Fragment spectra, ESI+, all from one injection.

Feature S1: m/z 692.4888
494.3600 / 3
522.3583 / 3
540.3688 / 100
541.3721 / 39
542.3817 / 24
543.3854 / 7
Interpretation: Candidate ion formulas, none certain: C36H71NO9P+ (96% of fragment height). tR 6.5 min.

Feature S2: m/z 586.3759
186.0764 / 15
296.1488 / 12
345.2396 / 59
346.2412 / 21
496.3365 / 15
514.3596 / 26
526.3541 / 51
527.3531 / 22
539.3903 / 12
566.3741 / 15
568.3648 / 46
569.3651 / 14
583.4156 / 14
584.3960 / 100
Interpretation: Mass differences fit H2O to 568.3648, C2H4O2 to 526.3541. tR 6.3 min.

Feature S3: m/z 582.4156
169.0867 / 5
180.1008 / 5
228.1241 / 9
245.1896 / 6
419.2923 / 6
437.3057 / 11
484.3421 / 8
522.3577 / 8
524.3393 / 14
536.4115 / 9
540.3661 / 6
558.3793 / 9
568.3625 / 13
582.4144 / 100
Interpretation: Mass differences fit CH2O2 to 536.4115. By mass alone: 169.0867 C9H13O3+. tR 6.4 min.

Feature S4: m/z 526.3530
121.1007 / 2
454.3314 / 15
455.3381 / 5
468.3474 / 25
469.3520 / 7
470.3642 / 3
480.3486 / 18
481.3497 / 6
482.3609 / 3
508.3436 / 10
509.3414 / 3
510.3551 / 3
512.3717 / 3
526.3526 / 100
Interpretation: Tentative composition C32H48NO5+. tR 6.0 min.
Peak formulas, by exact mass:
- 121.1007 C9H13+
- 454.3314 C29H44NO3+
- 455.3381 C29H45NO3+•
- 468.3474 C30H46NO3+
- 470.3642 C30H48NO3+
- 480.3486 C31H46NO3+
- 508.3436 C32H46NO4+
- 526.3526 C32H48NO5+ (precursor)

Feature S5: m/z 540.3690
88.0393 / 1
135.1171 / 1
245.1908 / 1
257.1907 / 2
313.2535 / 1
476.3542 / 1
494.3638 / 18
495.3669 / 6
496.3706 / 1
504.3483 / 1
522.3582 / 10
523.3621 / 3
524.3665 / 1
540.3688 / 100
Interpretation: C33H50NO5+; most likely C33H49NO5 as [M+H]+. No structure assigned. tR 6.1 min.
Peak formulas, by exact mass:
- 245.1908 C17H25O+
- 257.1907 C18H25O+
- 313.2535 C22H33O+
- 494.3638 C32H48NO3+
- 522.3582 C33H48NO4+
- 540.3688 C33H50NO5+ (precursor)

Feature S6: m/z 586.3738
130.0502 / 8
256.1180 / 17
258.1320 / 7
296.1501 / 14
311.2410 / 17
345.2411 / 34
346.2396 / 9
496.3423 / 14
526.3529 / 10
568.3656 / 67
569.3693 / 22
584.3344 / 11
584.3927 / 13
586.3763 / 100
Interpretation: Mass differences fit H2O to 568.3656, C2H4O2 to 526.3529. By mass alone: 130.0502 C5H8NO3+. tR 6.3 min.

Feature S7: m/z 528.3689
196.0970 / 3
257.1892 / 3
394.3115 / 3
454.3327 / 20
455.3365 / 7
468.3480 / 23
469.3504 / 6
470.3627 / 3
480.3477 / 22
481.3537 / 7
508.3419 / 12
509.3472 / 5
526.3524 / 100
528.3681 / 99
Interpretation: Composition C32H50NO5+; not identified further. tR 5.9 min.

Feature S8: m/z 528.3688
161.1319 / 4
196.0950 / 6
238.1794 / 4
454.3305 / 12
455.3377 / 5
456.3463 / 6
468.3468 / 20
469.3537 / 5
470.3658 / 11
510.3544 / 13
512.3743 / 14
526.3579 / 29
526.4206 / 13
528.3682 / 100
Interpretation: Tentative composition C32H50NO5+. tR 6.0 min.

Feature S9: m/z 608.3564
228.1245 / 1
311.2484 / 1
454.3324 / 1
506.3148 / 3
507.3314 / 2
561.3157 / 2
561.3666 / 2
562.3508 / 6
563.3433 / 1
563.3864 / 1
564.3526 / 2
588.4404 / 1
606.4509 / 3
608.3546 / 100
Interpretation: Tentative composition C34H51NNaO7+. This ion alone may not settle the call. tR 6.4 min.

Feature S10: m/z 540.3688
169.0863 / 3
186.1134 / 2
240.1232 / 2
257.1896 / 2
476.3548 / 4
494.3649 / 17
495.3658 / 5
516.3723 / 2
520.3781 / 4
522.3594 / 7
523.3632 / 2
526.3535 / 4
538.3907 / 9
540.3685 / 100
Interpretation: C33H50NO5+; most likely C33H49NO5 as [M+H]+. No structure assigned. tR 6.3 min.
Peak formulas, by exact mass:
- 169.0863 C9H13O3+
- 186.1134 C9H16NO3+
- 240.1232 C12H18NO4+
- 257.1896 C18H25O+
- 476.3548 C32H46NO2+
- 494.3649 C32H48NO3+
- 522.3594 C33H48NO4+
- 526.3535 C32H48NO5+
- 540.3685 C33H50NO5+ (precursor)

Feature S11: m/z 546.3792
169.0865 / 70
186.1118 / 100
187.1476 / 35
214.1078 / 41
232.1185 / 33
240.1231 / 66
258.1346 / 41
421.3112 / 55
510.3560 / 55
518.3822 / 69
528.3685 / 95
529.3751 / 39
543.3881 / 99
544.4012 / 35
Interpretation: Tentative composition C32H52NO6+. tR 6.5 min.
Peak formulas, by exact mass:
- 169.0865 C9H13O3+
- 186.1118 C9H16NO3+
- 187.1476 C14H19+
- 214.1078 C10H16NO4+
- 232.1185 C10H18NO5+
- 240.1231 C12H18NO4+
- 258.1346 C12H20NO5+
- 421.3112 C29H41O2+
- 510.3560 C32H48NO4+
- 518.3822 C31H52NO5+
- 528.3685 C32H50NO5+
- 529.3751 C32H51NO5+•

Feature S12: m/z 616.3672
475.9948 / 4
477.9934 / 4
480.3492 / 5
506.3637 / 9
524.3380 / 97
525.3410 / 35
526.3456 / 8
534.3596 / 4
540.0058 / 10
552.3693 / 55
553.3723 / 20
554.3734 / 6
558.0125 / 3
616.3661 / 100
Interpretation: Candidate ion formulas, none certain: C35H54NO6S+ (71% of fragment height). tR 6.1 min.

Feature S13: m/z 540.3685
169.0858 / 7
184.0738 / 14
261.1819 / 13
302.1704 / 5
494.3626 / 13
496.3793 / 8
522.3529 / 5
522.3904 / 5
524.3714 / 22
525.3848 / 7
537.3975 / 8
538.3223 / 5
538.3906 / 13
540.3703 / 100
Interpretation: Mass differences fit CO2 to 496.3793, CH2O2 to 494.3626. tR 6.0 min.

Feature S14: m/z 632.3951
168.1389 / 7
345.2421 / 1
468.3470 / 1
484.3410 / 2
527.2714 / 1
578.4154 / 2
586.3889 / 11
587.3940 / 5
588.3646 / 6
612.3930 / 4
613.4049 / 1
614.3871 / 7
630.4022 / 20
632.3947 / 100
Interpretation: Mass differences fit H2O to 614.3871, CH2O2 to 586.3889. By mass alone: 168.1389 C10H18NO+. tR 6.5 min.

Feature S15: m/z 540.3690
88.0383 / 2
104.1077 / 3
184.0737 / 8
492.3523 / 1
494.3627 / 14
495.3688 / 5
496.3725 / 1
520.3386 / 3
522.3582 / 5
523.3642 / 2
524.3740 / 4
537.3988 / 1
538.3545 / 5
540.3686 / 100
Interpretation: Mass differences fit H2O to 522.3582, CH2O2 to 494.3627. By mass alone: 104.1077 C5H14NO+. tR 5.9 min.

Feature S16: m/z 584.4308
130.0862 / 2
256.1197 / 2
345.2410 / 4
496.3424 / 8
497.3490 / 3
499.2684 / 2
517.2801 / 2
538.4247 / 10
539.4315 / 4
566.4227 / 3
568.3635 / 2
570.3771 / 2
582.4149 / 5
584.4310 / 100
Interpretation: Tentative composition C36H58NO5+. tR 6.4 min.
Peak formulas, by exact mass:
- 130.0862 C6H12NO2+
- 496.3424 C31H46NO4+
- 497.3490 C31H47NO4+•
- 538.4247 C35H56NO3+
- 539.4315 C35H57NO3+•
- 566.4227 C36H56NO4+
- 584.4310 C36H58NO5+ (precursor)

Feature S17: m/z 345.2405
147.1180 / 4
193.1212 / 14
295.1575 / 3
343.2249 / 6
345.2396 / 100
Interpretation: Tentative composition C20H34NaO3+. This scan alone may not settle the call. tR 6.3 min.

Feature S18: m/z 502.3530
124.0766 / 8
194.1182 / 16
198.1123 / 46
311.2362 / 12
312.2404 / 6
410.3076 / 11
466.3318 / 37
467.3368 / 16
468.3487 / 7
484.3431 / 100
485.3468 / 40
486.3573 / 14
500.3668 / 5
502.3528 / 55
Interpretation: C30H48NO5+; most likely C30H47NO5 as [M+H]+. No structure assigned. tR 5.8 min.
Peak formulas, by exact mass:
- 124.0766 C7H10NO+
- 194.1182 C11H16NO2+
- 198.1123 C10H16NO3+
- 311.2362 C22H31O+
- 410.3076 C27H40NO2+
- 466.3318 C30H44NO3+
- 484.3431 C30H46NO4+
- 502.3528 C30H48NO5+ (precursor)

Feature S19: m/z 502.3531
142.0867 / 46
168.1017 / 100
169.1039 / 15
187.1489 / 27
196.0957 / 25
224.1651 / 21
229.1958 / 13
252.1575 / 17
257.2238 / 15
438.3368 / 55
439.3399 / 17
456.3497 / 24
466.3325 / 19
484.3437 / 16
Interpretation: C30H48NO5+; most likely C30H47NO5 as [M+H]+. No structure assigned. tR 6.3 min.
Peak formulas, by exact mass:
- 142.0867 C7H12NO2+
- 168.1017 C9H14NO2+
- 187.1489 C14H19+
- 224.1651 C13H22NO2+
- 229.1958 C17H25+
- 438.3368 C29H44NO2+
- 456.3497 C29H46NO3+
- 466.3325 C30H44NO3+
- 484.3437 C30H46NO4+

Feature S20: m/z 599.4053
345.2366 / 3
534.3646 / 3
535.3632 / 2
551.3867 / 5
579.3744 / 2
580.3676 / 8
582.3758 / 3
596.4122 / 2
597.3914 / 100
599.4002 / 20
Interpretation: Tentative composition C35H55N2O6+. This scan alone may not settle the call. tR 6.3 min.

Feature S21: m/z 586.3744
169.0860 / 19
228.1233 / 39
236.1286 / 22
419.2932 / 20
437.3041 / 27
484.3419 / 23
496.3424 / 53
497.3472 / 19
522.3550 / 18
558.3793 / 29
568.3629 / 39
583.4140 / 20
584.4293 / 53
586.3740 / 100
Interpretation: Tentative composition C34H52NO7+. tR 6.4 min.
Peak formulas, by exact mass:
- 169.0860 C9H13O3+
- 228.1233 C11H18NO4+
- 236.1286 C13H18NO3+
- 419.2932 C29H39O2+
- 437.3041 C29H41O3+
- 484.3419 C30H46NO4+
- 496.3424 C31H46NO4+
- 522.3550 C30H50O7+•
- 558.3793 C33H52NO6+
- 568.3629 C34H50NO6+
- 586.3740 C34H52NO7+ (precursor)

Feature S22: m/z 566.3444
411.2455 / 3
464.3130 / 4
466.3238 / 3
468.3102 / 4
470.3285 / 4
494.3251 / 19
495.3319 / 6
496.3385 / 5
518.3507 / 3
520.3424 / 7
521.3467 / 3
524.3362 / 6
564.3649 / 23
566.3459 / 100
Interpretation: Mass differences fit C2H2O to 524.3362. tR 6.4 min.

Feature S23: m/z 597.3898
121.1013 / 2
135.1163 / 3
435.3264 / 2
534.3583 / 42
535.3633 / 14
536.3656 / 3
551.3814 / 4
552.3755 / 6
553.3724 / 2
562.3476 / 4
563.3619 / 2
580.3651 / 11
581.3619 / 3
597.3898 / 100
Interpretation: Tentative composition C35H53N2O6+. tR 6.2 min.
Peak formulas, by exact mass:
- 121.1013 C9H13+
- 135.1163 C10H15+
- 435.3264 C30H43O2+
- 534.3583 C34H48NO4+
- 580.3651 C35H50NO6+
- 581.3619 C34H49N2O6+
- 597.3898 C35H53N2O6+ (precursor)

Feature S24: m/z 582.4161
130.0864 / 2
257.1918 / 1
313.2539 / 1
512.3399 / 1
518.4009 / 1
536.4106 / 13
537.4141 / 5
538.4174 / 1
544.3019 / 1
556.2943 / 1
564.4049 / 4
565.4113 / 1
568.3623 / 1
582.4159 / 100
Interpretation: Tentative composition C36H56NO5+. tR 6.7 min.
Peak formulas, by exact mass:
- 130.0864 C6H12NO2+
- 313.2539 C22H33O+
- 512.3399 C31H46NO5+
- 518.4009 C35H52NO2+
- 536.4106 C35H54NO3+
- 564.4049 C36H54NO4+
- 565.4113 C36H55NO4+•
- 582.4159 C36H56NO5+ (precursor)

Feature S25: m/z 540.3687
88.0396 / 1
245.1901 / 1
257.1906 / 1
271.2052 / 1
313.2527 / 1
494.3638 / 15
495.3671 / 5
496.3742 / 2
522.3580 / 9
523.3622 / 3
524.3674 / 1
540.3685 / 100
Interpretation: C33H50NO5+; most likely C33H49NO5 as [M+H]+. No structure assigned. tR 6.0 min.
Peak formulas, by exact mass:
- 245.1901 C17H25O+
- 257.1906 C18H25O+
- 313.2527 C22H33O+
- 494.3638 C32H48NO3+
- 522.3580 C33H48NO4+
- 540.3685 C33H50NO5+ (precursor)

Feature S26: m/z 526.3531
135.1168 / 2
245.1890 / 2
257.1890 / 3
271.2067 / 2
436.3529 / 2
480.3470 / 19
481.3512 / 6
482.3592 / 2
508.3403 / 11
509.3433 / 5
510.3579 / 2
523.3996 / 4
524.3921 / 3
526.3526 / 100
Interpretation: Mass differences fit CH2O2 to 480.3470. By mass alone: 135.1168 C10H15+. tR 6.2 min.

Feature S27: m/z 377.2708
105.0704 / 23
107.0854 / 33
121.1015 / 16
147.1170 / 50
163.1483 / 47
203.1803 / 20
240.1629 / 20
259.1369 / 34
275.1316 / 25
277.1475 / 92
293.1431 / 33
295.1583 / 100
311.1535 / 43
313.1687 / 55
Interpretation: By mass alone: 163.1483 C12H19+, 147.1170 C11H15+, 121.1015 C9H13+, 107.0854 C8H11+, 105.0704 C8H9+. tR 6.0 min.

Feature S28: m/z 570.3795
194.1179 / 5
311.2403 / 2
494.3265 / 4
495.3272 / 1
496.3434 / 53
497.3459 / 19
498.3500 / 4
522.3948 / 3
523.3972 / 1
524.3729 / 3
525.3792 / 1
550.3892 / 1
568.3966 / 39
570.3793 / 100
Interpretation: Tentative composition C34H52NO6+. tR 6.5 min.

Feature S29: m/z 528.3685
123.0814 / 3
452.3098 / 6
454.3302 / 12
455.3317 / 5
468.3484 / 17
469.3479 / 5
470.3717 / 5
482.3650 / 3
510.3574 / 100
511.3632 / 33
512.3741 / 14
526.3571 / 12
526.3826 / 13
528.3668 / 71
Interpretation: C32H50NO5+; most likely C32H49NO5 as [M+H]+. No structure assigned. This scan alone may not settle the call. tR 5.7 min.
Peak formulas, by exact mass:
- 454.3302 C29H44NO3+
- 468.3484 C30H46NO3+
- 510.3574 C32H48NO4+
- 528.3668 C32H50NO5+ (precursor)

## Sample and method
Study organism: Acinonyx jubatus
MS platform: maXis
This injection: method: C18 positive ESI maXis
Project: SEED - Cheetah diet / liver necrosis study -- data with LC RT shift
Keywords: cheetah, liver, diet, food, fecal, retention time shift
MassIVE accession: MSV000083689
